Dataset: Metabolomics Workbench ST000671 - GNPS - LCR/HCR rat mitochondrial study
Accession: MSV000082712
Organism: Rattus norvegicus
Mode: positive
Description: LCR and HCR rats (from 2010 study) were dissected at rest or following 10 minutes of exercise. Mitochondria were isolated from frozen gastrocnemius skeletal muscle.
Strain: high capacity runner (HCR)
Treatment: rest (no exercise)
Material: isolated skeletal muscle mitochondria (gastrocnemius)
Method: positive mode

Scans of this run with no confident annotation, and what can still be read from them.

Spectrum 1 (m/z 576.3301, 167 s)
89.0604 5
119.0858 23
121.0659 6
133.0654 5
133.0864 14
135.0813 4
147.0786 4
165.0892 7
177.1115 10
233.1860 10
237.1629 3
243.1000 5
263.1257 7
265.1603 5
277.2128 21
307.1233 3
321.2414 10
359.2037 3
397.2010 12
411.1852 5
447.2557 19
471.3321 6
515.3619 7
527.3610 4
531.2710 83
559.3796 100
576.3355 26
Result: Low-mass fragments fit 133.0864 C6H13O3+, 119.0858 C9H11+. No confident formula. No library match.

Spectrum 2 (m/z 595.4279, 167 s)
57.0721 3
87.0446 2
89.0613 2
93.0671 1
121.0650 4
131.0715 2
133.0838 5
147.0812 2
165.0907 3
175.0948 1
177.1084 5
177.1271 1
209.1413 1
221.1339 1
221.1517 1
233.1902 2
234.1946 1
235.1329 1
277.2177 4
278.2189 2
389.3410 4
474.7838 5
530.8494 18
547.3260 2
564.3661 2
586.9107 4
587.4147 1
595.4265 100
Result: Low-mass fragments fit 121.0650 C8H9O+, 87.0446 C4H7O2+. No confident formula. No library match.

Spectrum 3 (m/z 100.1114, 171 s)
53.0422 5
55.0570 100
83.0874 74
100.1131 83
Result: Ion formula C6H14N+; adduct and structure open. A better scan would help confirm this.

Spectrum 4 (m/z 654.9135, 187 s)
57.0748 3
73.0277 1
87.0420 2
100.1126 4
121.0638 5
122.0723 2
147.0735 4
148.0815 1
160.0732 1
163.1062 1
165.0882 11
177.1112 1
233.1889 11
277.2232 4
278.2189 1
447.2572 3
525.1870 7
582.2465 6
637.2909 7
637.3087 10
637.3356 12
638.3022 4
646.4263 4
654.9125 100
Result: Low-mass fragments fit 100.1126 C6H14N+, 73.0277 C3H5O2+. No confident formula. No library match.

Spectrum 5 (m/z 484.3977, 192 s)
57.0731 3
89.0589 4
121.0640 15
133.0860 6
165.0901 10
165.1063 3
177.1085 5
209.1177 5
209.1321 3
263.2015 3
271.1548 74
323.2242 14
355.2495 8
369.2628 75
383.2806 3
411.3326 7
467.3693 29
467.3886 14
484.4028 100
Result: Ion C28H54NO5+, likely [M+NH4]+ of C28H50O5; structure open.
Peaks: 121.0640 C8H9O+ | 209.1177 C12H17O3+ | 271.1548 C14H23O5+ | 355.2495 C20H35O5+ | 369.2628 C21H37O5+ | 383.2806 C22H39O5+ | 484.4028 C28H54NO5+ precursor

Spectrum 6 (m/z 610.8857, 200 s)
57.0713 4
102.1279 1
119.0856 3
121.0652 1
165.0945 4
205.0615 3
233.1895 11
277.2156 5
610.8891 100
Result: Low-mass fragments fit 121.0652 C8H9O+, 119.0856 C9H11+, 102.1279 C6H16N+. No confident formula. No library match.

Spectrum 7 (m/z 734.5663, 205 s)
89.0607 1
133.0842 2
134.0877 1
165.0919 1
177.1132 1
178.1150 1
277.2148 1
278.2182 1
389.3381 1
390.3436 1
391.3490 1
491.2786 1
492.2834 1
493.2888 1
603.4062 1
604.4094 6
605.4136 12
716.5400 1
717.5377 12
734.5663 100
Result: Ion formula probably C40H78NO10+. What was isolated is the M+2 isotope of that ion.

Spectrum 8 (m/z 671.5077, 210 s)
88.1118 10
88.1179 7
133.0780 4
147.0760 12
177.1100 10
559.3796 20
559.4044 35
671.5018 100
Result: Low-mass fragments fit 147.0760 C5H11N2O3+, 88.1118 C5H14N+. No confident formula. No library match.

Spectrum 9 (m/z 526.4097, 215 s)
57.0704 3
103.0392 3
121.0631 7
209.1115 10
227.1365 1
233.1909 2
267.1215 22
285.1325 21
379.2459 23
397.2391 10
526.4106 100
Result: Low-mass fragments fit 103.0392 C4H7O3+, 57.0704 C4H9+. No confident formula. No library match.

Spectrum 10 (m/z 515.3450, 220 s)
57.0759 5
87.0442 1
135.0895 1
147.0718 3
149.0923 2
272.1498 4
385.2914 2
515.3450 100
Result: Low-mass fragments fit 149.0923 C5H13N2O3+, 87.0442 C4H7O2+. No confident formula. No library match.

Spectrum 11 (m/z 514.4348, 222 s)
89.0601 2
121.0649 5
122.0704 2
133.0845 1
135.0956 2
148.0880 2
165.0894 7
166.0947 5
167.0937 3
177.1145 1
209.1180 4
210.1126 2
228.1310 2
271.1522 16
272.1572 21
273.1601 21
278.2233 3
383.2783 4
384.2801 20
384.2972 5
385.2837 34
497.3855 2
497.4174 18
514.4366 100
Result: Low-mass fragments fit 89.0601 C4H9O2+. Candidate ion formulas, none certain: C32H56N3O2+ (50% of fragment height). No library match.

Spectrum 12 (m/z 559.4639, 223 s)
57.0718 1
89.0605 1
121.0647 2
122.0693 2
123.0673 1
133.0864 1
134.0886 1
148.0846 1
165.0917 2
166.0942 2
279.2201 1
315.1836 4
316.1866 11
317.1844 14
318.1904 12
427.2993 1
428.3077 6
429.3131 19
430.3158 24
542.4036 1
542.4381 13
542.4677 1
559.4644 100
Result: Losses from the precursor: NH3 to 542.4381. Low-mass fragments fit 133.0864 C6H13O3+, 89.0605 C4H9O2+. No confident formula. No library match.

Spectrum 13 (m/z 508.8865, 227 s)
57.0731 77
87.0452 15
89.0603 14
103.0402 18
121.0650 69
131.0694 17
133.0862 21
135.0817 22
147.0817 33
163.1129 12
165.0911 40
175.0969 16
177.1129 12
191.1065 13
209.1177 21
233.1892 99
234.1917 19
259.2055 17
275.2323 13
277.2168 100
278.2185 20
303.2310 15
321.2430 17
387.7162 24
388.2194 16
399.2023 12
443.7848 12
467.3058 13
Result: Low-mass fragments fit 133.0862 C6H13O3+, 121.0650 C8H9O+, 89.0603 C4H9O2+. No confident formula. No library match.

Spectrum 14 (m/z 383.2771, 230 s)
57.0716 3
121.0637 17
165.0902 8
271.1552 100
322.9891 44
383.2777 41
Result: Ion formula probably C22H39O5+.
Peaks: 271.1552 C14H23O5+ | 383.2777 C22H39O5+ precursor

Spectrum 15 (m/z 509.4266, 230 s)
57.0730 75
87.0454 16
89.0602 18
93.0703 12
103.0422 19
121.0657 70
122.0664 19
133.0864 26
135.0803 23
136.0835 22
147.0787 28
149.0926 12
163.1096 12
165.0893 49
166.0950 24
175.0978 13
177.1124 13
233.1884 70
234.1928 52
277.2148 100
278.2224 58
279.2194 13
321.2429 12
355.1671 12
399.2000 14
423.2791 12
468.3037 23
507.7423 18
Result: Low-mass fragments fit 133.0864 C6H13O3+, 121.0657 C8H9O+, 93.0703 C7H9+, 89.0602 C4H9O2+. No confident formula. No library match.

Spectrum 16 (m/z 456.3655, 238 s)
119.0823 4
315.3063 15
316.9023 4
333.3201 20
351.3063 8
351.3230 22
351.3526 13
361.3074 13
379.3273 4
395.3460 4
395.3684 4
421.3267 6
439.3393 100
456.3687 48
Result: Losses from the precursor: NH3 to 439.3393. Candidate ion formulas, none certain: C30H50NS+ (42% of fragment height). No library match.

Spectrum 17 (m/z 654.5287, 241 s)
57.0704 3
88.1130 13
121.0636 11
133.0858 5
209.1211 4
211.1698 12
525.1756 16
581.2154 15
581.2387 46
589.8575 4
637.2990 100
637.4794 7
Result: Ion formula probably C38H72NO7+. This ion alone may not settle the call.

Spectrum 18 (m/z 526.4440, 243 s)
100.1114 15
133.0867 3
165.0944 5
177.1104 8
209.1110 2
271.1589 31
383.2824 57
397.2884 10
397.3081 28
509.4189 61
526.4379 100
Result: Losses from the precursor: NH3 to 509.4189. Low-mass fragments fit 133.0867 C6H13O3+, 100.1114 C6H14N+. No confident formula. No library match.

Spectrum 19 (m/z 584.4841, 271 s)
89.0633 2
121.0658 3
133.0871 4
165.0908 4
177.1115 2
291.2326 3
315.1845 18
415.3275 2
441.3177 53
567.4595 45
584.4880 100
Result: Losses from the precursor: NH3 to 567.4595. Low-mass fragments fit 121.0658 C8H9O+. Candidate ion formulas, none certain: C32H67NNaO6+ (75% of fragment height). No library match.
